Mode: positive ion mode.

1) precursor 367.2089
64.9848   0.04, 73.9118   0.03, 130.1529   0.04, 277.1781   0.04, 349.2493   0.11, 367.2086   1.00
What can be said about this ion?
Ion formula probably C18H32NaO6+. Retention 4.1 min.

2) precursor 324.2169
60.0447   0.04 [C2H6NO+], 70.9594   0.05, 81.0328   0.06 [C5H5O+], 152.1059   0.14, 306.2065   0.33 [C18H28NO3+ (H2O lost)], 324.2165   1.00 [precursor]
Identity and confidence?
Likely formula C18H29NO4 ([M+H]+, ion C18H30NO4+). Estimated probability 0.74. Retention 4.1 min.
Chance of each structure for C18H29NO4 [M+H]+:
CCC(O)c1ccc(OCC(O)CN2CCCCC2)c(OC)c1: 0.23
none of these: 0.77

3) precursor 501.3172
70.9317   0.06, 84.0808   0.73 [C5H10N+], 139.1115   0.19 [C9H15O+], 151.1118   0.13 [C10H15O+], 293.2107   0.26 [C18H29O3+], 381.3342   1.00, 455.3143   0.09
Best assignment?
Ion formula probably C25H45N2O8+. Another ion of the same compound would help confirm this. Estimated probability 0.55. Retention 4.2 min.

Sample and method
Source given for the study: environmental samples
Instrument: Q Exactive
Preparation in this study: Extraction in 7:3 MeOH:water (bulk) or 9:1 ethanol:water (swabs), Oasis HLB SPE, Vanquish UHPLC Kinetex C18, Q Exactive positive-mode DDA.
Sample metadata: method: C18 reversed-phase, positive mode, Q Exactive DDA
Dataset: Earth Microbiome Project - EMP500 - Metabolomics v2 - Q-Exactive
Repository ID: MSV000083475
